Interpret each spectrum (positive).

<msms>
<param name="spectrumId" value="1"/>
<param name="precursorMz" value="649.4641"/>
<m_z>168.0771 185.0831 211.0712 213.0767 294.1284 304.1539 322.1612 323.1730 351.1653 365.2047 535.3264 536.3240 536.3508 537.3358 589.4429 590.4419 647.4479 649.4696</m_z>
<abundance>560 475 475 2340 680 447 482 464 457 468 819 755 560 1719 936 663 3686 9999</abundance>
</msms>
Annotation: Mass differences fit C2H4O2 to 589.4429. Retention 562 s.

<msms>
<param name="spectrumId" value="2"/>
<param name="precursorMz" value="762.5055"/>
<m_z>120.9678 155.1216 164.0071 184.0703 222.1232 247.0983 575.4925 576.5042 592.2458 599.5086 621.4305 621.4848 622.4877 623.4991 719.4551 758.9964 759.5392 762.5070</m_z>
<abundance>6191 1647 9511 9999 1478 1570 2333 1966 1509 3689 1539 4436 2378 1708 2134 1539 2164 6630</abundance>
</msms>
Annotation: Ion formula probably C41H74NNaO8P+. Likely class: Glycerophospholipids. Retention 580 s.
Assigned peaks: 120.9678 C2H2O4P+ | 164.0071 C2H8NNaO4P+ | 621.4848 C39H66NaO4+ | 762.5070 precursor

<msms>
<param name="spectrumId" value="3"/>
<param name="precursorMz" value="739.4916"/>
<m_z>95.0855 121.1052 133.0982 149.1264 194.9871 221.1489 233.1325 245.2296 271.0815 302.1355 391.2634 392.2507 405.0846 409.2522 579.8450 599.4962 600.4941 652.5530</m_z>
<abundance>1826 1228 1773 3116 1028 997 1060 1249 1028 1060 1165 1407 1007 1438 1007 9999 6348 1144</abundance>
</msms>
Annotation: Small ions: 95.0855 C7H11+. Retention 602 s.

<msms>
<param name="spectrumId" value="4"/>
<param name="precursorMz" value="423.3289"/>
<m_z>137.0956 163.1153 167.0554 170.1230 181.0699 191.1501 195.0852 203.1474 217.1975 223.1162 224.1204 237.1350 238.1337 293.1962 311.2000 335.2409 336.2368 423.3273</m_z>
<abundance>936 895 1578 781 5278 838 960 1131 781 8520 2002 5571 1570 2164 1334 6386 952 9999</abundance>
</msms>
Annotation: Formula candidates: C22H47O7+, score 0.14. Retention 549 s.

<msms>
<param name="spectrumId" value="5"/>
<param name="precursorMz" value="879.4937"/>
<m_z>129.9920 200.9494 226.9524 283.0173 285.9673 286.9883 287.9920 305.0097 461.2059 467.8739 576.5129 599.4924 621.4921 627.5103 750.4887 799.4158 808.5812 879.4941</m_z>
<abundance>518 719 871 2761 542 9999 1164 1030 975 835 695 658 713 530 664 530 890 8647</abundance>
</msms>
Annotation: Ion formula probably C45H77NaO13P+. This scan alone may not settle the call. Retention 733 s.

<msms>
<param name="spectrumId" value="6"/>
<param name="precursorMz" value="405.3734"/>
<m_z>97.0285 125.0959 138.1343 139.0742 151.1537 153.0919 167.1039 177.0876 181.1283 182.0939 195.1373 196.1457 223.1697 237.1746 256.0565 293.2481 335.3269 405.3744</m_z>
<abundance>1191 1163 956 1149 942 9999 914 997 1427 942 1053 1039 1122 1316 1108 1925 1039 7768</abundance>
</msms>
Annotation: Formula candidates: C27H49O2+, score 0.44. Retention 559 s.

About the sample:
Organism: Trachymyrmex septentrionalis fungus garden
Instrument: maXis
Latitude and longitude as deposited: 33.08 N, 81.77 W
Material: fungus garden
Extract: dichloromethane-methanol 2:1
Method: reverse phase C18, ESI positive, maXis Q-TOF
Title: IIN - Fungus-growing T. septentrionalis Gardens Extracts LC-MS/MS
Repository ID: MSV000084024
